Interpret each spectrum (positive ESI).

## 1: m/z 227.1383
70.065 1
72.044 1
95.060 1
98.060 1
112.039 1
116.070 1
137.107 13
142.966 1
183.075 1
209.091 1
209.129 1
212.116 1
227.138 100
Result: Tentative composition C11H19N2O3+. A better scan would help confirm this. Eluted at 149 s.
Assigned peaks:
- m/z 70.065 C4H8N+
- m/z 72.044 C3H6NO+
- m/z 95.060 C5H7N2+
- m/z 98.060 C5H8NO+
- m/z 112.039 C5H6NO2+
- m/z 116.070 C5H10NO2+
- m/z 137.107 C8H13N2+ (loss of C3H6O3)
- m/z 183.075 C8H11N2O3+ (loss of C3H8)
- m/z 209.129 C11H17N2O2+ (loss of H2O)
- m/z 227.138 precursor

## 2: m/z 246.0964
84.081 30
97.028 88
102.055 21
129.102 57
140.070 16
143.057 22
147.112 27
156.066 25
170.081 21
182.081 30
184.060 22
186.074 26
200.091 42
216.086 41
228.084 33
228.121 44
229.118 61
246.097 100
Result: Ion C10H16NO6+, likely [M+H]+ of C10H15NO6; structure open. Eluted at 149 s.
Ranked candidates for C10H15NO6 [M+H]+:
- Mycosporine glycine, COC1=C(NCC(=O)O)CC(O)(CO)CC1=O (0.14)
- something else (0.86)
Assigned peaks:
- m/z 84.081 C5H10N+
- m/z 97.028 C5H5O2+
- m/z 102.055 C4H8NO2+
- m/z 140.070 C7H10NO2+
- m/z 156.066 C7H10NO3+ (loss of C3H6O3)
- m/z 170.081 C8H12NO3+ (loss of C2H4O3)
- m/z 182.081 C9H12NO3+ (loss of CH2O2 + H2O)
- m/z 184.060 C8H10NO4+ (loss of C2H6O2)
- m/z 200.091 C9H14NO4+ (loss of CH2O2)
- m/z 216.086 C9H14NO5+ (loss of CH2O)
- m/z 246.097 precursor

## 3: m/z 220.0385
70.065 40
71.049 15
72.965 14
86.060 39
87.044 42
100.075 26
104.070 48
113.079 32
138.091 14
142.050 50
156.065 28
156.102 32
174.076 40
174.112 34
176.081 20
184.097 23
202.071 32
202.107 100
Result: Fragments with one fitting formula: 156.065 C7H10NO3+, 142.050 C6H8NO3+, 104.070 C4H10NO2+, 100.075 C5H10NO+, 87.044 C4H7O2+, 86.060 C4H8NO+, 71.049 C4H7O+, 70.065 C4H8N+. Eluted at 149 s.

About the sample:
Species: Homo sapiens
Method: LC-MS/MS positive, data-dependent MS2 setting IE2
Extract: wet
Treatment: vegan diet
Material: stool
Title: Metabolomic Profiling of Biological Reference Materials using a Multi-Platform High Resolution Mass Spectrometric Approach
